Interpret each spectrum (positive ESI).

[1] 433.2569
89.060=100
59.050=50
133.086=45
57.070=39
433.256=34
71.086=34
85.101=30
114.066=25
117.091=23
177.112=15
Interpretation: Tentative composition C23H38NaO6+. A better scan would help confirm this. Retention 5.3 min.
Assigned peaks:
- 433.256 C23H38NaO6+ (precursor)
- 117.091 C6H13O2+
- 85.101 C6H13+
- 71.086 C5H11+
- 59.050 C3H7O+
- 57.070 C4H9+

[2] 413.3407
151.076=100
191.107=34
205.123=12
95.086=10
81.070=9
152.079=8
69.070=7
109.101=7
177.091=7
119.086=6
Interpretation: Tentatively CC(C)=CCCC(C)CCCC(C)=CCCC1(C)CCc2cc(O)c(C)c(C)c2O1 or a related isomer (C28H44O2, [M+H]+). Class: Prenol lipids. Retention 5.8 min.
Ranked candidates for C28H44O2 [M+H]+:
- CC(C)=CCCC(C)CCCC(C)=CCCC1(C)CCc2cc(O)c(C)c(C)c2O1, p=26%
- CC(=CCCC1(C)CCc2c(C)c(O)cc(C)c2O1)CCC=C(C)CCCC(C)C, p=18%
- C=CC(C(C)CCC=C(C)CCCC(C)C)C1(C)CCc2c(C)c(O)cc(C)c2O1, p=4%
- other, p=52%
Assigned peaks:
- 205.123 C13H17O2+
- 191.107 C12H15O2+
- 177.091 C11H13O2+
- 151.076 C9H11O2+
- 119.086 C9H11+
- 109.101 C8H13+
- 95.086 C7H11+
- 81.070 C6H9+
- 69.070 C5H9+

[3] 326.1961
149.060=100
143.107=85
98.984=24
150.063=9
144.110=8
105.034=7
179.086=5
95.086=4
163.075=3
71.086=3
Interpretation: Tentatively 2-(2-hexanoyloxyethoxy)ethyl benzoate, CCCCCC(=O)OCCOCCOC(=O)c1ccccc1 (C17H24O5, [M+NH4]+). Class: Benzene and substituted derivatives. Retention 5.4 min.
Ranked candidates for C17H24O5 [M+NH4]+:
- 2-(2-hexanoyloxyethoxy)ethyl benzoate, CCCCCC(=O)OCCOCCOC(=O)c1ccccc1, p=66%
- 2-[2-(2,2-dimethylbutanoyloxy)ethoxy]ethyl benzoate, CCC(C)(C)C(=O)OCCOCCOC(=O)c1ccccc1, p=3%
- other, p=31%
Assigned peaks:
- 179.086 C14H11+
- 149.060 C9H9O2+
- 143.107 C8H15O2+
- 105.034 C7H5O+

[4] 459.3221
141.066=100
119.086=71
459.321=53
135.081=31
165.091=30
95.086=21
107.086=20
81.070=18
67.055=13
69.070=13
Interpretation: Formula candidates: C27H43N2O4+ 0.81. Top candidate: [M+H]+ of C27H42N2O4. Assuming C27H43N2O4+: fragment formulas: 165.091 C10H13O2+, 141.066 C6H9N2O2+, 135.081 C9H11O+, 119.086 C9H11+, 107.086 C8H11+, 95.086 C7H11+, 81.070 C6H9+, 69.070 C5H9+, 67.055 C5H7+. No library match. Retention 5.1 min.

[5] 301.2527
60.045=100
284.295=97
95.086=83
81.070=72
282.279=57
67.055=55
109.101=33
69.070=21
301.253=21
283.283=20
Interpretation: Ion formula C21H33O+; adduct and structure open. Retention 5.0 min.
Assigned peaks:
- 301.253 C21H33O+ (precursor)
- 109.101 C8H13+
- 95.086 C7H11+
- 81.070 C6H9+
- 69.070 C5H9+
- 67.055 C5H7+

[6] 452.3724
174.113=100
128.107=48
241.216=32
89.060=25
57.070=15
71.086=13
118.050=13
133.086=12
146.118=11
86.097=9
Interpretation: Tentative composition C27H50NO4+. A better scan would help confirm this. Retention 5.7 min.
Assigned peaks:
- 241.216 C15H29O2+
- 174.113 C8H16NO3+
- 71.086 C5H11+
- 57.070 C4H9+

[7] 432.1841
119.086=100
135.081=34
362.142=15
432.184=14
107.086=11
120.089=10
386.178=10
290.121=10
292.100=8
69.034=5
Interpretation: Formula candidates: C23H30NO5S+ 0.60. Top candidate: [M+H]+ of C23H29NO5S. Assuming C23H30NO5S+: peaks explained: 386.178 C22H28NO3S+, 362.142 C19H24NO4S+, 292.100 C15H18NO3S+, 290.121 C16H20NO2S+, 135.081 C9H11O+, 119.086 C9H11+, 107.086 C8H11+, 69.034 C4H5O+. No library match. Retention 4.9 min.

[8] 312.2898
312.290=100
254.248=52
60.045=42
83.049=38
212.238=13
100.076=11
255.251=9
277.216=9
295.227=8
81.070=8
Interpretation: Tentative composition C19H38NO2+. Retention 4.7 min.
Assigned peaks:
- 312.290 C19H38NO2+ (precursor)
- 254.248 C16H32NO+ (C3H6O lost)
- 212.238 C14H30N+
- 100.076 C5H10NO+
- 83.049 C5H7O+
- 81.070 C6H9+
- 60.045 C2H6NO+

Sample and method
Sample origin: Homo sapiens
Mass spectrometer: Q Exactive
Study design: Untargeted metabolomics of human blood plasma, serum and stool samples from a multi-site research program.
Data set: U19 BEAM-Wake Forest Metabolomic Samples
Tags: Serum, Plasma, Fecal
MassIVE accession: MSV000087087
